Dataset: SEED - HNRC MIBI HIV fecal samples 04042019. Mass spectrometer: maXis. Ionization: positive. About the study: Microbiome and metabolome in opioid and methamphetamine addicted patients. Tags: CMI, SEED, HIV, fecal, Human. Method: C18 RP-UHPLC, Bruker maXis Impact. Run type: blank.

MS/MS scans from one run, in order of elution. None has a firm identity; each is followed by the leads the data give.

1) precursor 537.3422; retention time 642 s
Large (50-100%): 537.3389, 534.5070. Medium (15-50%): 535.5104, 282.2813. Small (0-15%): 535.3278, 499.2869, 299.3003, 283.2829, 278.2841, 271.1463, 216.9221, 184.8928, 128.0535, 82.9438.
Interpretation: Best ion formula, uncertain: C28H50NaO8+. Another ion of the same compound would help confirm this.

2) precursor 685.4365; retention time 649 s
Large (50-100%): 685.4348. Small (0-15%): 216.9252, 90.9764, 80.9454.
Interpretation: The ion is C42H63NaO4P+. Another ion of the same compound would help confirm this.

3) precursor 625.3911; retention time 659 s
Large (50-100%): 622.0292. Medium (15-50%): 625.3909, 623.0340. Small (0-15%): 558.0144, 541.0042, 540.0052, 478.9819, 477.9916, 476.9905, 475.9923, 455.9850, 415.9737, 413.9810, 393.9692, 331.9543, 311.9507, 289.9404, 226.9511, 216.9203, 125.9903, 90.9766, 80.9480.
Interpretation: The ion is C32H58NaO10+. Another ion of the same compound would help confirm this. Much of the strong signal is not assigned to this ion.

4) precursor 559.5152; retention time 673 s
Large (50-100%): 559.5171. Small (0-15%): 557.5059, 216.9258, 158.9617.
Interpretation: The ion is C34H68N2NaO2+. Another ion of the same compound would help confirm this.

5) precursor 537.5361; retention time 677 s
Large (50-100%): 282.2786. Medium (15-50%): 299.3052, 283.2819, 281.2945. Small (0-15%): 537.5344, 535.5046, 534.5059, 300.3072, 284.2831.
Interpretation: [M+H]+ of C34H68N2O2; a weak lead is N-[2-(hexadecanoylamino)ethyl]hexadecanamide, CCCCCCCCCCCCCCCC(=O)NCCNC(=O)CCCCCCCCCCCCCCC or something close to it. Likely class: Fatty Acyls.
Possible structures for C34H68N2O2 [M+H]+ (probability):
N-[2-(hexadecanoylamino)ethyl]hexadecanamide, CCCCCCCCCCCCCCCC(=O)NCCNC(=O)CCCCCCCCCCCCCCC, p=0.68
none of these, p=0.32

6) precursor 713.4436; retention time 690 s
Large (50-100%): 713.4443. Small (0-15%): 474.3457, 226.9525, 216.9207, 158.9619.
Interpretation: The ion is C36H66NaO12+. Another ion of the same compound would help confirm this.

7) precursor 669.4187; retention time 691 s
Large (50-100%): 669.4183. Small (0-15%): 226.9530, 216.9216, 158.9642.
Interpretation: The ion is C34H62NaO11+. Another ion of the same compound would help confirm this.

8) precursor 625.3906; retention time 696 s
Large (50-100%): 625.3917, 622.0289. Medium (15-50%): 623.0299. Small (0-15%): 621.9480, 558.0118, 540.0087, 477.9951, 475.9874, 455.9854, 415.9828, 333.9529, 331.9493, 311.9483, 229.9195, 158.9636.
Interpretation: The ion is C32H58NaO10+. Another ion of the same compound would help confirm this. Much of the strong signal is not assigned to this ion.
